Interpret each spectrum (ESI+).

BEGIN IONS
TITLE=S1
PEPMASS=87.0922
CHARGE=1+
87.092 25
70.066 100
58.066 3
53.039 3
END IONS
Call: Likely formula C4H10N2 ([M+H]+, ion C4H11N2+). Estimated probability 0.85. RT = 170 s Collision energy 35.
Possible structures for C4H10N2 [M+H]+ (probability): 2-methylprop-1-ene-1,1-diamine, CC(C)=C(N)N 0.11; 1-imino-2-methylpropan-2-amine, CC(C)(N)C=N 0.04; but-3-ene-1,1-diamine, C=CCC(N)N 0.04; 2-(methylideneamino)propan-2-amine, C=NC(C)(C)N 0.04; pyrrolidin-3-amine, NC1CCNC1 0.03; not listed 0.74
Fragment ions: 70.066: C4H8N+ (loss of NH3); 87.092: precursor

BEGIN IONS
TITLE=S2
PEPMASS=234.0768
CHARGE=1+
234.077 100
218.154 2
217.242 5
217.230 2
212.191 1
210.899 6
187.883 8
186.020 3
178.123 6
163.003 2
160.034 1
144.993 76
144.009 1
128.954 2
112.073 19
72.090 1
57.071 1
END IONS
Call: Tentatively C[N+](C)(CCO)CCCS(=O)(=O)[O-] (C7H17NO4S, [M+Na]+). Class: Organic sulfonic acids and derivatives. Estimated probability 0.54. RT = 170 s Collision energy 35.
Possible structures for C7H17NO4S [M+Na]+ (probability): C[N+](C)(CCO)CCCS(=O)(=O)[O-] 0.54; not listed 0.46
Fragment ions: 112.073: C4H11NNaO+; 144.993: C3H6NaO3S+ (loss of C4H11NO); 234.077: precursor

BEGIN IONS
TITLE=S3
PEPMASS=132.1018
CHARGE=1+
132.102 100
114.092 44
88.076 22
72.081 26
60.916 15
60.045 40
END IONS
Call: Likely formula C6H13NO2 ([M+H]+, ion C6H14NO2+). Estimated probability 0.82. RT = 172 s Collision energy 35.
Possible structures for C6H13NO2 [M+H]+ (probability): 4-(2-Hydroxyethyl)morpholine, OCCN1CCOCC1 0.30; N-ethyl-N-(1-hydroxyethyl)acetamide, CCN(C(C)=O)C(C)O 0.04; 4-amino-5-hydroxy-3-methylpentan-2-one, CC(=O)C(C)C(N)CO 0.04; not listed 0.62
Fragment ions: 60.045: C2H6NO+ (loss of C4H8O); 72.081: C4H10N+ (loss of C2H4O2); 88.076: C4H10NO+ (loss of C2H4O); 114.092: C6H12NO+ (loss of H2O); 132.102: precursor

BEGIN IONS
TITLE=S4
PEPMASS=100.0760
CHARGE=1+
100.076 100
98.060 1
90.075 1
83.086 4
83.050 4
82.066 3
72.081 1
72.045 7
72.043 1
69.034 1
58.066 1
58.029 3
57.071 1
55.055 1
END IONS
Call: Likely formula C5H9NO ([M+H]+, ion C5H10NO+). Estimated probability 0.83. RT = 173 s Collision energy 35.
Possible structures for C5H9NO [M+H]+ (probability): Butyl isocyanate, CCCCN=C=O 0.16; 4-ethylazetidin-2-one, CCC1CC(=O)N1 0.07; not listed 0.77
Fragment ions: 55.055: C4H7+ (loss of CH3NO); 57.071: C4H9+ (loss of HNCO); 58.029: C2H4NO+ (loss of C3H6); 58.066: C3H8N+ (loss of C2H2O); 69.034: C4H5O+ (loss of CH5N); 72.045: C3H6NO+ (loss of C2H4); 72.081: C4H10N+ (loss of CO); 82.066: C5H8N+ (loss of H2O); 83.050: C5H7O+ (loss of NH3); 100.076: precursor

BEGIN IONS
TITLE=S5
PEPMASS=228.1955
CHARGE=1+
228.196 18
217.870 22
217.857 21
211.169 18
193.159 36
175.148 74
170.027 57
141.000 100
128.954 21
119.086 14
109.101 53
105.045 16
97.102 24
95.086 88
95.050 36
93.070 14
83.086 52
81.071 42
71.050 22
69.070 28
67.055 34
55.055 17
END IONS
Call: The ion is C13H26NO2+. Estimated probability 1.00. RT = 174 s Collision energy 35.
Fragment ions: 55.055: C4H7+; 67.055: C5H7+; 69.070: C5H9+; 71.050: C4H7O+; 81.071: C6H9+; 83.086: C6H11+; 93.070: C7H9+; 95.050: C6H7O+; 95.086: C7H11+; 97.102: C7H13+; 109.101: C8H13+; 119.086: C9H11+; 175.148: C13H19+ (loss of 2 H2O + NH3); 193.159: C13H21O+ (loss of H2O + NH3); 211.169: C13H23O2+ (loss of NH3); 228.196: precursor

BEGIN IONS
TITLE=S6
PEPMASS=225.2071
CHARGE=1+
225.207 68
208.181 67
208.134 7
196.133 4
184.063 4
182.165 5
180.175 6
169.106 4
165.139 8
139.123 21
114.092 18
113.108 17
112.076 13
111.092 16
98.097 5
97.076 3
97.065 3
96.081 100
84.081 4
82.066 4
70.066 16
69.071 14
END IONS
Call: Likely formula C12H24N4 ([M+H]+, ion C12H25N4+). Estimated probability 0.89. RT = 174 s Collision energy 35.
Possible structures for C12H24N4 [M+H]+ (probability): CC1CC2NC(C)NC3NC(C)CC(N1)C23 0.14; 5,12-dimethyl-1,4,8,11-tetrazacyclotetradeca-4,11-diene, CC1=NCCNCCC(C)=NCCNCC1 0.10; CC1CC2NC(C)CC3NC(C)CC(N1)N32 0.04; not listed 0.72
Fragment ions: 69.071: C5H9+; 70.066: C4H8N+; 82.066: C5H8N+; 84.081: C5H10N+; 96.081: C6H10N+; 98.097: C6H12N+; 111.092: C6H11N2+; 113.108: C6H13N2+; 139.123: C8H15N2+ (loss of C4H10N2); 165.139: C10H17N2+ (loss of C2H8N2); 182.165: C10H20N3+ (loss of C2H5N); 208.181: C12H22N3+ (loss of NH3); 225.207: precursor

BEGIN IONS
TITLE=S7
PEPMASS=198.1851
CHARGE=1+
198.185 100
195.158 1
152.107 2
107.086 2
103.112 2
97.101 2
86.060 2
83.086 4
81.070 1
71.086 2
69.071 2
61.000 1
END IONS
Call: Likely Azacyclotridecan-2-one, O=C1CCCCCCCCCCCN1 (C12H23NO, [M+H]+). Estimated probability 0.71. The spectrum may be mixed. RT = 175 s Collision energy 35.
Possible structures for C12H23NO [M+H]+ (probability): Azacyclotridecan-2-one, O=C1CCCCCCCCCCCN1 0.71; not listed 0.29
Fragment ions: 69.071: C5H9+; 71.086: C5H11+; 81.070: C6H9+; 83.086: C6H11+; 86.060: C4H8NO+; 97.101: C7H13+; 103.112: C6H15O+ (loss of C6H9N); 107.086: C8H11+ (loss of C4H13NO); 198.185: precursor

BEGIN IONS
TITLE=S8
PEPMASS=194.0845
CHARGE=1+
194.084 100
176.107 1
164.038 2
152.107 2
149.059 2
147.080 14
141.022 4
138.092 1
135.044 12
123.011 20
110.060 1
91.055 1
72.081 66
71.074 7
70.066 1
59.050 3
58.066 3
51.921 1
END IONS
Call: Tentative composition C7H16NO3S+. Estimated probability 0.77. RT = 176 s Collision energy 35.
Fragment ions: 58.066: C3H8N+; 59.050: C3H7O+; 72.081: C4H10N+; 123.011: C3H7O3S+ (loss of C4H9N); 194.084: precursor

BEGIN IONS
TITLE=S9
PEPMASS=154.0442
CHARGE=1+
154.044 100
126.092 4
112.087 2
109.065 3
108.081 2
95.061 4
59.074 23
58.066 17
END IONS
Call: Small ions: 109.065 C7H9O+, 95.061 C5H7N2+. RT = 176 s Collision energy 35.

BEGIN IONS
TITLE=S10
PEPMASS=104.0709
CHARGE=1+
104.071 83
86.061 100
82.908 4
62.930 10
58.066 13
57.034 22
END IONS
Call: Likely 3-aminoisobutanoic acid, CC(CN)C(=O)O (C4H9NO2, [M+H]+). Estimated probability 0.80. RT = 178 s Collision energy 35.
Possible structures for C4H9NO2 [M+H]+ (probability): 3-aminoisobutanoic acid, CC(CN)C(=O)O 0.80; not listed 0.20
Fragment ions: 57.034: C3H5O+ (loss of CH5NO); 58.066: C3H8N+ (loss of CH2O2); 86.061: C4H8NO+ (loss of H2O); 104.071: precursor

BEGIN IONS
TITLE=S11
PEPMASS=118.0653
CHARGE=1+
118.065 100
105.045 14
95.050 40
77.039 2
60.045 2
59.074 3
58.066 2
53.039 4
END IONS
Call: Tentative composition C8H8N+. RT = 179 s Collision energy 35.

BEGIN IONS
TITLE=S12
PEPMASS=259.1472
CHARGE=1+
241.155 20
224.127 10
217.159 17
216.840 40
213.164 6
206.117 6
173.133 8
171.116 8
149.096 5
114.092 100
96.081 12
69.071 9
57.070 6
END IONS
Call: Small ions: 114.092 C6H12NO+, 96.081 C6H10N+, 69.071 C5H9+, 57.070 C4H9+. RT = 181 s Collision energy 35.

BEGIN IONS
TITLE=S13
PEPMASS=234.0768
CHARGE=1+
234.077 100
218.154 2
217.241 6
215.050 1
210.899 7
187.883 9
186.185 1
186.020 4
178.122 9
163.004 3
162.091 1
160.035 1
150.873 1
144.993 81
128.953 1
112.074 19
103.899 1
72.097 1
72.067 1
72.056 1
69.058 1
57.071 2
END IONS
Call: Tentatively C[N+](C)(CCO)CCCS(=O)(=O)[O-] (C7H17NO4S, [M+Na]+). Class: Organic sulfonic acids and derivatives. Estimated probability 0.54. RT = 182 s Collision energy 35.
Possible structures for C7H17NO4S [M+Na]+ (probability): C[N+](C)(CCO)CCCS(=O)(=O)[O-] 0.54; not listed 0.46
Fragment ions: 112.074: C4H11NNaO+; 144.993: C3H6NaO3S+ (loss of C4H11NO); 234.077: precursor

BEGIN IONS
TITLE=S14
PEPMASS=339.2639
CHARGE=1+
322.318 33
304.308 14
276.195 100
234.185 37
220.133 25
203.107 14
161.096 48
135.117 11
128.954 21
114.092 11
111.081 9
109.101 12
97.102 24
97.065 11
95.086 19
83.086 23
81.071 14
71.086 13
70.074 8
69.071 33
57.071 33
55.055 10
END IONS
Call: Small ions: 161.096 C11H13O+, 135.117 C10H15+, 114.092 C6H12NO+, 111.081 C7H11O+, 109.101 C8H13+, 97.102 C7H13+, 97.065 C6H9O+, 95.086 C7H11+, 83.086 C6H11+, 81.071 C6H9+, 71.086 C5H11+. RT = 183 s Collision energy 35.

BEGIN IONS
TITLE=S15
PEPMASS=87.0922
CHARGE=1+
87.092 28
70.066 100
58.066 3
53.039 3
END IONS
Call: Likely formula C4H10N2 ([M+H]+, ion C4H11N2+). Estimated probability 0.85. RT = 183 s Collision energy 35.
Possible structures for C4H10N2 [M+H]+ (probability): 2-methylprop-1-ene-1,1-diamine, CC(C)=C(N)N 0.11; 1-imino-2-methylpropan-2-amine, CC(C)(N)C=N 0.04; but-3-ene-1,1-diamine, C=CCC(N)N 0.04; 2-(methylideneamino)propan-2-amine, C=NC(C)(C)N 0.04; pyrrolidin-3-amine, NC1CCNC1 0.03; not listed 0.74
Fragment ions: 70.066: C4H8N+ (loss of NH3); 87.092: precursor

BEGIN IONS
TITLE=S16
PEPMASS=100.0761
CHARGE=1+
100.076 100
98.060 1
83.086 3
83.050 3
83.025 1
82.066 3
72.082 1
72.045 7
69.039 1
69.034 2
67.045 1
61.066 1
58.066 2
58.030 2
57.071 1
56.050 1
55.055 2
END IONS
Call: Likely formula C5H9NO ([M+H]+, ion C5H10NO+). Estimated probability 0.87. RT = 185 s Collision energy 35.
Possible structures for C5H9NO [M+H]+ (probability): Butyl isocyanate, CCCCN=C=O 0.16; 4-ethylazetidin-2-one, CCC1CC(=O)N1 0.07; not listed 0.77
Fragment ions: 55.055: C4H7+ (loss of CH3NO); 56.050: C3H6N+ (loss of C2H4O); 57.071: C4H9+ (loss of HNCO); 58.030: C2H4NO+ (loss of C3H6); 58.066: C3H8N+ (loss of C2H2O); 61.066: C3H9O+ (loss of C2HN); 69.034: C4H5O+ (loss of CH5N); 72.045: C3H6NO+ (loss of C2H4); 72.082: C4H10N+ (loss of CO); 82.066: C5H8N+ (loss of H2O); 83.050: C5H7O+ (loss of NH3); 100.076: precursor

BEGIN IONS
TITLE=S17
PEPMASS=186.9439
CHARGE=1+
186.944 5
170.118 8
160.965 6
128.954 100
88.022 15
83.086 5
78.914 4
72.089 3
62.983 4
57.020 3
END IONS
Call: Reads as inorganic or metal-containing ion. Estimated probability 0.80. RT = 185 s Collision energy 35.

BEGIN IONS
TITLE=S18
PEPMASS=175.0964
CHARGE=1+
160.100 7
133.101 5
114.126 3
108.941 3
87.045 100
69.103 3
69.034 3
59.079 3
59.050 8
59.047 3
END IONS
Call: Likely formula C8H14O4 ([M+H]+, ion C8H15O4+). Estimated probability 0.87. The spectrum may be mixed. RT = 186 s Collision energy 35.
Fragment ions: 59.050: C3H7O+; 87.045: C4H7O2+ (loss of C4H8O2)

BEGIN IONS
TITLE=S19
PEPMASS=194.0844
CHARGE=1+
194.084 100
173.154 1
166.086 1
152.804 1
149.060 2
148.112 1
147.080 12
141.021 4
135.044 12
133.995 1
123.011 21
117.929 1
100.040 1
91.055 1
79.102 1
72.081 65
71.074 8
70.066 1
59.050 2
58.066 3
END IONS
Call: Tentative composition C7H16NO3S+. Estimated probability 0.77. RT = 187 s Collision energy 35.
Fragment ions: 58.066: C3H8N+; 72.081: C4H10N+; 123.011: C3H7O3S+ (loss of C4H9N); 194.084: precursor

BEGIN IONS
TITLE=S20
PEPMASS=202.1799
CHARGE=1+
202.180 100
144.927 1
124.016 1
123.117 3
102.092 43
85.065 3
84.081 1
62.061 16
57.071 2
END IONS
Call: Likely 4-Hydroxy-1-(2-hydroxyethyl)-2,2,6,6-tetramethylpiperidine, CC1(C)CC(O)CC(C)(C)N1CCO (C11H23NO2, [M+H]+). Class: Piperidines. Estimated probability 0.78. RT = 188 s Collision energy 35.
Possible structures for C11H23NO2 [M+H]+ (probability): 4-Hydroxy-1-(2-hydroxyethyl)-2,2,6,6-tetramethylpiperidine, CC1(C)CC(O)CC(C)(C)N1CCO 0.78; 1-(2-hydroxyethyl)-2,2,5,6-tetramethylpiperidin-4-ol, CC1C(O)CC(C)(C)N(CCO)C1C 0.04; 1-(2-hydroxyethyl)-2,2,5,5-tetramethylpiperidin-4-ol, CC1(C)CN(CCO)C(C)(C)CC1O 0.04; not listed 0.14
Fragment ions: 62.061: C2H8NO+; 85.065: C5H9O+; 102.092: C5H12NO+; 123.117: C9H15+ (loss of C2H9NO2); 202.180: precursor

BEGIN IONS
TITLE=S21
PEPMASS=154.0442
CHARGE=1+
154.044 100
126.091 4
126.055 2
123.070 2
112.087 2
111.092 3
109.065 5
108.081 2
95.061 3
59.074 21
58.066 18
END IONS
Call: Small ions: 109.065 C7H9O+, 95.061 C5H7N2+. RT = 188 s Collision energy 35.

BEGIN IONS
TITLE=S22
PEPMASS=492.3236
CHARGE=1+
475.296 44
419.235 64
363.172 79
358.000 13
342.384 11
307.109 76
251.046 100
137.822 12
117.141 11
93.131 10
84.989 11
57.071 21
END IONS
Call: Likely formula C28H43O4P ([M+NH4]+, ion C28H47NO4P+). RT = 188 s Collision energy 35.

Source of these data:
Mass spectrometer: Q Exactive
Preparation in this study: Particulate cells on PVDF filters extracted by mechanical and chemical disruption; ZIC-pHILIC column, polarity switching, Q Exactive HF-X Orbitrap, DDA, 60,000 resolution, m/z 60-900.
This injection: time: 0 hours; method: HILIC positive mode DDA; setting: Puget Sound seawater, 8 m depth, summer; treatment: unamended control (no labelled homarine); material: marine particulate matter on filter; latitude and longitude as deposited: 48.15 N, 123.01 W
Dataset: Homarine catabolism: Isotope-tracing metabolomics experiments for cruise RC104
